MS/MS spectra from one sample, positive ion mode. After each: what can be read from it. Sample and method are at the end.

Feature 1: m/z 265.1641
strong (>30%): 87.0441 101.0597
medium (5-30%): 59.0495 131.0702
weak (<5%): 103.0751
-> Tentatively 18-Crown-6, C1COCCOCCOCCOCCOCCO1 (C12H24O6, [M+H]+). Estimated probability 0.51. tR 173 s.
Peak assignments: 59.0495: C3H7O+; 87.0441: C4H7O2+ (loss of C8H18O4); 101.0597: C5H9O2+ (loss of C7H16O4); 103.0751: C5H11O2+ (loss of C7H14O4); 131.0702: C6H11O3+ (loss of C6H14O3)
Ranked candidates for C12H24O6 [M+H]+: 0.51 18-Crown-6, C1COCCOCCOCCOCCOCCO1; 0.05 2-[2-[2-(2-ethoxyethoxy)ethoxy]ethoxy]ethyl acetate, CCOCCOCCOCCOCCOC(C)=O (in silico); 0.44 other

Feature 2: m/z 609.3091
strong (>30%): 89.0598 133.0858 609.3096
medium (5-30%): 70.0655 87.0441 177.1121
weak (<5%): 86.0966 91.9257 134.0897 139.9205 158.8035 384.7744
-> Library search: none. No confident formula. Low-mass fragments fit 133.0858 C6H13O3+, 89.0598 C4H9O2+, 87.0441 C4H7O2+, 70.0655 C4H8N+. tR 176 s.

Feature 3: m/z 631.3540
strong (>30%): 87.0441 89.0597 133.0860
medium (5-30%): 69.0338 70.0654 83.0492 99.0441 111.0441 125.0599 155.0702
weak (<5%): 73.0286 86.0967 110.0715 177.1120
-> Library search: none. No confident formula. Low-mass fragments fit 155.0702 C8H11O3+, 133.0860 C6H13O3+, 125.0599 C7H9O2+, 111.0441 C6H7O2+, 99.0441 C5H7O2+, 89.0597 C4H9O2+, 87.0441 C4H7O2+, 83.0492 C5H7O+, 70.0654 C4H8N+, 69.0338 C4H5O+. tR 181 s.

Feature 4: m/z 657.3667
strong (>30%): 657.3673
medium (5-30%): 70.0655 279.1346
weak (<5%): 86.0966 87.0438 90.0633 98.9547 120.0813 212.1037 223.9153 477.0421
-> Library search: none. No confident formula. Low-mass fragments fit 120.0813 C8H10N+, 87.0438 C4H7O2+, 86.0966 C5H12N+, 70.0655 C4H8N+. tR 188 s.

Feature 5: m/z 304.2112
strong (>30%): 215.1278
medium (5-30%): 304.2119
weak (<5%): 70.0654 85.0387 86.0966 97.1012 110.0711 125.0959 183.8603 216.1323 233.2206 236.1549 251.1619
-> C15H30NO5+; most likely C15H30NO5 as [M]+. No structure assigned. Estimated probability 0.78. tR 190 s.
Peak assignments: 97.1012: C7H13+; 125.0959: C8H13O+ (loss of C7H17NO4); 215.1278: C11H19O4+ (loss of C4H11NO); 304.2119: C15H30NO5+ precursor
Ranked candidates for C15H30NO5 [M]+: 0.18 C[N+](C)(CCO)CCOC(=O)CCCCCCCC(=O)O (in silico); 0.82 other

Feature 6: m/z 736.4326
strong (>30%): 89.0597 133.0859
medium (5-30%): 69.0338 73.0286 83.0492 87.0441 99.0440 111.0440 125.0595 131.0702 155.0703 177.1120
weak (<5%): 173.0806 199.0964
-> C32H66NO17+; most likely C32H62O17 as [M+NH4]+. No structure assigned. Estimated probability 0.88. tR 190 s.
Peak assignments: 69.0338: C4H5O+; 73.0286: C3H5O2+; 83.0492: C5H7O+; 87.0441: C4H7O2+; 89.0597: C4H9O2+; 99.0440: C5H7O2+; 111.0440: C6H7O2+; 125.0595: C7H9O2+; 131.0702: C6H11O3+; 133.0859: C6H13O3+; 155.0703: C8H11O3+; 177.1120: C8H17O4+
Ranked candidates for C32H62O17 [M+NH4]+: 0.12 OCCOCCOCCOCCOCCOCCOCCOC1COC2C(OCCOCCOCCOCCOCCOCCO)COC12 (in silico); 0.88 other

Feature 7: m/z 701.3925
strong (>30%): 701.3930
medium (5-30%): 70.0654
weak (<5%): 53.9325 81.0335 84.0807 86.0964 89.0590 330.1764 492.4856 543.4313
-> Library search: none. No confident formula. Low-mass fragments fit 89.0590 C4H9O2+, 86.0964 C5H12N+, 84.0807 C5H10N+, 81.0335 C5H5O+, 70.0654 C4H8N+. tR 193 s.

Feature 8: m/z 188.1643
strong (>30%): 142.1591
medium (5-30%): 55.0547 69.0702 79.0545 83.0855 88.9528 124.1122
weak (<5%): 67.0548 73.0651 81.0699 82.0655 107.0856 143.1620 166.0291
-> Tentatively 2-Aminodecanoic acid, CCCCCCCCC(N)C(=O)O (C10H21NO2, [M+H]+). Class: Carboxylic acids and derivatives. Estimated probability 0.64. tR 208 s.
Peak assignments: 55.0547: C4H7+ (loss of C6H15NO2); 69.0702: C5H9+ (loss of C5H13NO2); 79.0545: C6H7+ (loss of C4H15NO2); 83.0855: C6H11+ (loss of C4H11NO2); 124.1122: C8H14N+ (loss of C2H8O2); 142.1591: C9H20N+ (loss of CH2O2)
Ranked candidates for C10H21NO2 [M+H]+: 0.64 2-Aminodecanoic acid, CCCCCCCCC(N)C(=O)O; 0.03 2-amino-8-methylnonanoic acid, CC(C)CCCCCC(N)C(=O)O; 0.33 other

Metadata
Sample origin: Homo sapiens
Mass spectrometer: Q Exactive
Preparation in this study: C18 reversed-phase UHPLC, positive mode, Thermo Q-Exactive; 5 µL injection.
Time: 19:00
Method: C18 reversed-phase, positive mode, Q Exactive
Dataset: SEED - - part 1 Jan 2018
Keywords: SEED, Human
